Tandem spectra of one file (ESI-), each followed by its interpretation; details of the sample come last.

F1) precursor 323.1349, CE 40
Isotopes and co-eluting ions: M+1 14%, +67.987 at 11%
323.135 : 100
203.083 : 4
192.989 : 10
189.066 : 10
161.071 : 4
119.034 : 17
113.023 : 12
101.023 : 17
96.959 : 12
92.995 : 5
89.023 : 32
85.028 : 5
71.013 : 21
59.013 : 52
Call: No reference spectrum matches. No formula scored well. Retention 333 s.

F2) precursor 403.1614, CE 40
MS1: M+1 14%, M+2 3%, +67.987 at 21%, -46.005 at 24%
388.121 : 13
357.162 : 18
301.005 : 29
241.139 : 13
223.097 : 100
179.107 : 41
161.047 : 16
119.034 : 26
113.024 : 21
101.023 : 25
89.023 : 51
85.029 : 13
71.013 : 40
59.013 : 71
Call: The ion is C18H27O10-. Estimated probability 0.98. Retention 333 s.
Peaks:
59.013: C2H3O2-
71.013: C3H3O2-
85.029: C4H5O2-
89.023: C3H5O3-
101.023: C4H5O3-
113.024: C5H5O3-
119.034: C4H7O4-
179.107: C11H15O2-

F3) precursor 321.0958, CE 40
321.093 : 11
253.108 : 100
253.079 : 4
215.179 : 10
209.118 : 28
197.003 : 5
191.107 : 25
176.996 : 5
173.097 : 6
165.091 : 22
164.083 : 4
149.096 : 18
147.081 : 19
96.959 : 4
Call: Ion C14H18NaO7-, likely [M-H+HCOONa]- of C13H18O5; structure open. This ion alone may not settle the call. Estimated probability 0.92. The spectrum may be mixed. Retention 334 s.
Peaks:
147.081: C10H11O-
149.096: C10H13O-
165.091: C10H13O2-
173.097: C12H13O-
191.107: C12H15O2-
209.118: C12H17O3-
321.093: C14H18NaO7- precursor

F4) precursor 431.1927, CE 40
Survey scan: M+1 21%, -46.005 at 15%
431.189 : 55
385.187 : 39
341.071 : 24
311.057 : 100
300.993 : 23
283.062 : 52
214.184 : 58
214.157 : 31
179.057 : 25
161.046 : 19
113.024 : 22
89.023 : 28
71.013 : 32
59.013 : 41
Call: The ion is C20H31O10-. Retention 334 s.

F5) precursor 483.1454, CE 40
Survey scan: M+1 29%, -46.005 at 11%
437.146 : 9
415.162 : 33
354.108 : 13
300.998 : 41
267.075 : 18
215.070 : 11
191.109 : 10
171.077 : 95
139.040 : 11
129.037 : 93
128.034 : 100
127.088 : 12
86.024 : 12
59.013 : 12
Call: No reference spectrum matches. No formula scored well. Retention 334 s.

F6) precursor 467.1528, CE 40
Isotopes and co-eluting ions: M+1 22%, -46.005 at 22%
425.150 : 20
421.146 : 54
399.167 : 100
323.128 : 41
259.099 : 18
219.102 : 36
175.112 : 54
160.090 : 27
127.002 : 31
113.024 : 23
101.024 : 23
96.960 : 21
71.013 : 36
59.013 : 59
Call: The ion is C20H28NaO11-. This ion alone may not settle the call. Estimated probability 0.91. Retention 334 s.
Peaks:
59.013: C2H3O2-
71.013: C3H3O2-
101.024: C4H5O3-
113.024: C5H5O3-
175.112: C12H15O-
219.102: C13H15O3-
421.146: C19H26NaO9-

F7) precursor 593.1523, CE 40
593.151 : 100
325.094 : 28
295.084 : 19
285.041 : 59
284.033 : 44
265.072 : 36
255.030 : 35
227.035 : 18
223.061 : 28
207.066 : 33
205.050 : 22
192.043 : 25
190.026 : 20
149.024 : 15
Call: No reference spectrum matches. No formula scored well. The spectrum may be mixed. Retention 335 s.

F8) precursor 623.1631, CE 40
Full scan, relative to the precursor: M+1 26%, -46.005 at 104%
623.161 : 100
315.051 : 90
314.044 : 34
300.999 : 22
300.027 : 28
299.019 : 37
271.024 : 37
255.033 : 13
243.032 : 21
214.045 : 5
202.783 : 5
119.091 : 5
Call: The ion is C28H31O16-. This scan alone may not settle the call. Retention 335 s.

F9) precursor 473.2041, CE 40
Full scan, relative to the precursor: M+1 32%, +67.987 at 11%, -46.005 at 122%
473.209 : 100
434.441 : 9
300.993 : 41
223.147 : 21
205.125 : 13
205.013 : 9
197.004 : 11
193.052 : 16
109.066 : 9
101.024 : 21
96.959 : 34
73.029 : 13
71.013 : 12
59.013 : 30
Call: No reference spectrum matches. No formula scored well. Retention 335 s.

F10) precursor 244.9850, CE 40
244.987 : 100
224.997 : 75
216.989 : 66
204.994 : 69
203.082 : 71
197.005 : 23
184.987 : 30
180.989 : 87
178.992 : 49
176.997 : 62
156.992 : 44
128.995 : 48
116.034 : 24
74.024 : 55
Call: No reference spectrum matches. No formula scored well. Neutral losses: CO to 216.989. The spectrum may be mixed. Retention 335 s.

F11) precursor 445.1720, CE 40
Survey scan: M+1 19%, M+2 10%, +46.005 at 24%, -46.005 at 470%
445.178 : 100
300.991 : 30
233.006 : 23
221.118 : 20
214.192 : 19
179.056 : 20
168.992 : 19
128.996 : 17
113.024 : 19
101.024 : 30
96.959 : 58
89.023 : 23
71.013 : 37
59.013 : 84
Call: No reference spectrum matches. No formula scored well. Retention 335 s.

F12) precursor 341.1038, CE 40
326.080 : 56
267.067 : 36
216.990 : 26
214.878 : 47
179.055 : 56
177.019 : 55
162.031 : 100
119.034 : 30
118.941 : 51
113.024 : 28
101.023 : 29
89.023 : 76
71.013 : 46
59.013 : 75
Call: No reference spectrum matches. No formula scored well. The spectrum may be mixed. Retention 335 s.

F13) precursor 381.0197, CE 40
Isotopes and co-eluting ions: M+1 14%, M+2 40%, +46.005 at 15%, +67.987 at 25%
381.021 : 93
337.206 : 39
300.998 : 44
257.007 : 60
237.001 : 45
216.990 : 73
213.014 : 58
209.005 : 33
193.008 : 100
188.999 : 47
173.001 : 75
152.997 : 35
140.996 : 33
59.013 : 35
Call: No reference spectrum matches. No formula scored well. Retention 335 s.

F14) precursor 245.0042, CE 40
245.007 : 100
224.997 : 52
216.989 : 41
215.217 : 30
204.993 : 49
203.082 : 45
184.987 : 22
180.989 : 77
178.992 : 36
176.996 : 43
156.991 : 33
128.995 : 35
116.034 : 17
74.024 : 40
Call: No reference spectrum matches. No formula scored well. Neutral losses: HF to 224.997. The spectrum may be mixed. Retention 335 s.

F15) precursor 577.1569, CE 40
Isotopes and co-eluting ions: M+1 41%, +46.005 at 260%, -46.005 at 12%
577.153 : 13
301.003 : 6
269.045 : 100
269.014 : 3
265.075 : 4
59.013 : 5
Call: The ion is C27H29O14-. This scan alone may not settle the call. Retention 336 s.

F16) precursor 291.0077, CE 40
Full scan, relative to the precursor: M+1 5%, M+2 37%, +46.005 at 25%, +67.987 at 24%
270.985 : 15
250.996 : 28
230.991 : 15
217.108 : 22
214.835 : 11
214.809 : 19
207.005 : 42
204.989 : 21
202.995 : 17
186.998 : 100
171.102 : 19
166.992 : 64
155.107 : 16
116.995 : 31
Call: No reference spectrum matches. No formula scored well. Retention 336 s.

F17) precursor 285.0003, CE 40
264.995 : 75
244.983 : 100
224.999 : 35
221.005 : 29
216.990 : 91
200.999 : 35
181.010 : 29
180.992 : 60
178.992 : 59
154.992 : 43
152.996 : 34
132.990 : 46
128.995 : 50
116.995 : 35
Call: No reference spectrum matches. No formula scored well. The spectrum may be mixed. Retention 336 s.

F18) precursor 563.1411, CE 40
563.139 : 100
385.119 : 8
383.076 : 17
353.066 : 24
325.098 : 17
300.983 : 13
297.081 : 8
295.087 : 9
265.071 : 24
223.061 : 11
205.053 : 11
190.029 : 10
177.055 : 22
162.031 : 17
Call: The ion is C26H27O14-. The spectrum may be mixed. Retention 336 s.

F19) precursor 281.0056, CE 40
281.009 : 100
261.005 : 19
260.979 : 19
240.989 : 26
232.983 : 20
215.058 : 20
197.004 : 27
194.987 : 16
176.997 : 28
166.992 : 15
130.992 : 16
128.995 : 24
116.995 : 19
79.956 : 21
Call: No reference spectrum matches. No formula scored well. The spectrum may be mixed. Retention 337 s.

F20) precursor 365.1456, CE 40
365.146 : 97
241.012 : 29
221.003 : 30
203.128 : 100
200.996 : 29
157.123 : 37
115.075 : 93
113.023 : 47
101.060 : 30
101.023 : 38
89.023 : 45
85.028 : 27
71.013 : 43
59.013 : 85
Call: Best ion formula, uncertain: C15H25O10-. Estimated probability 0.82. The spectrum may be mixed. Retention 337 s.
Peaks:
59.013: C2H3O2-
71.013: C3H3O2-
85.028: C4H5O2-
89.023: C3H5O3-
101.023: C4H5O3-
101.060: C5H9O2-
113.023: C5H5O3-
115.075: C6H11O2-
157.123: C9H17O2-
203.128: C10H19O4-
365.146: C15H25O10- precursor

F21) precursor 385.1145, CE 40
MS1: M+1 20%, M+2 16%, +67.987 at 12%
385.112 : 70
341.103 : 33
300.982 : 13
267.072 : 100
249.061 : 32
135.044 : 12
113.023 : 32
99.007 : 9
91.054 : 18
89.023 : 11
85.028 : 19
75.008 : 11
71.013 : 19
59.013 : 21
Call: Ion C17H21O10-, likely [M-H]- of C17H22O10; structure open. Retention 337 s.

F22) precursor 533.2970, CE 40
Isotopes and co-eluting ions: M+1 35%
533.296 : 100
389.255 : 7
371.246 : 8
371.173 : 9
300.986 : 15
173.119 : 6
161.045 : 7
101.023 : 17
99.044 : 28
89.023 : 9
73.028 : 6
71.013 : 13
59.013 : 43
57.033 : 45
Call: Best ion formula, uncertain: C26H45O11-. Estimated probability 0.71. Retention 337 s.
Peaks:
57.033: C3H5O-
59.013: C2H3O2-
71.013: C3H3O2-
73.028: C3H5O2-
89.023: C3H5O3-
99.044: C5H7O2-
101.023: C4H5O3-
161.045: C6H9O5-
533.296: C26H45O11- precursor

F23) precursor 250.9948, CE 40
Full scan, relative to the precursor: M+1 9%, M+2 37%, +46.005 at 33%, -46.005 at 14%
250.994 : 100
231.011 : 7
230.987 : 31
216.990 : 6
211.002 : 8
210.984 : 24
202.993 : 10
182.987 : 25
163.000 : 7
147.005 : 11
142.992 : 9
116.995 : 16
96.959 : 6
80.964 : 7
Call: Best ion formula, uncertain: C7H2F7O2-. This scan alone may not settle the call. Retention 337 s.

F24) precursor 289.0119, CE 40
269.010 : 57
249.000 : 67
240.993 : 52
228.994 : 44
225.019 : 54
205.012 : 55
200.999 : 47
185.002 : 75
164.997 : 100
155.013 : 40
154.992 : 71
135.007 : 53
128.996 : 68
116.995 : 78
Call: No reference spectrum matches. No formula scored well. The spectrum may be mixed. Retention 338 s.

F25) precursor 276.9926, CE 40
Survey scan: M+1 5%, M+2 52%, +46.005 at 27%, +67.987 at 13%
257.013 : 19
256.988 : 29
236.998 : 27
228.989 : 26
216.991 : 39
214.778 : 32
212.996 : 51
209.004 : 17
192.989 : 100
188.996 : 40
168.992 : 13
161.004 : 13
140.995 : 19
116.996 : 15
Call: Best ion formula, uncertain: C11H5F4O2S-. Estimated probability 0.63. Retention 338 s.
Peaks:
188.996: C8HF4O-
216.991: C9HF4O2-
256.988: C11H4F3O2S-

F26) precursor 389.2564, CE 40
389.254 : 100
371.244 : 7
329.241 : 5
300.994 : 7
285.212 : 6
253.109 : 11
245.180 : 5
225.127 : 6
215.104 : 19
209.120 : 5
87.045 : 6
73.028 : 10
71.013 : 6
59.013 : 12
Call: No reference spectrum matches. No formula scored well. Neutral losses: H2O to 371.244. The spectrum may be mixed. Retention 338 s.

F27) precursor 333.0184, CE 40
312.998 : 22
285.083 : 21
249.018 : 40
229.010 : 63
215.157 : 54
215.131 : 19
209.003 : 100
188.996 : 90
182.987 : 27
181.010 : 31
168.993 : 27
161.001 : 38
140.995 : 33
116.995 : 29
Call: Likely cobalt adduct ion: CoC7H18N2O7S-. Estimated probability 0.62. The spectrum may be mixed. Retention 338 s.

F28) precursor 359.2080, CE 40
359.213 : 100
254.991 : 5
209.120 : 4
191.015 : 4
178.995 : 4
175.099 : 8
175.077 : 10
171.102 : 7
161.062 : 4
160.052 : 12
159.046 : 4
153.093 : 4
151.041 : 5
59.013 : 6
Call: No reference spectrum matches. No formula scored well. The spectrum may be mixed. Retention 338 s.

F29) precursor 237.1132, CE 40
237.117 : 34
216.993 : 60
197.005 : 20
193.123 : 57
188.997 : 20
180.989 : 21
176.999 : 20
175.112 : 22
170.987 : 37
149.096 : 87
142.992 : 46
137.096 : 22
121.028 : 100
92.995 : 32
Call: Best ion formula, uncertain: C13H17O4-. The spectrum may be mixed. Retention 339 s.

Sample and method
Sample origin: Triticum aestivum
Acquired on: Thermo Q Exactive HF-X Orbitrap
Study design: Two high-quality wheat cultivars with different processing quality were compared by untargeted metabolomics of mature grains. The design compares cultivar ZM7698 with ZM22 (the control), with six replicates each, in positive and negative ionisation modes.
This injection: strain: Zhoumai 22; extract: 80% methanol; material: grain; method: negative polarity, C18; cultivar: ZM22
Title: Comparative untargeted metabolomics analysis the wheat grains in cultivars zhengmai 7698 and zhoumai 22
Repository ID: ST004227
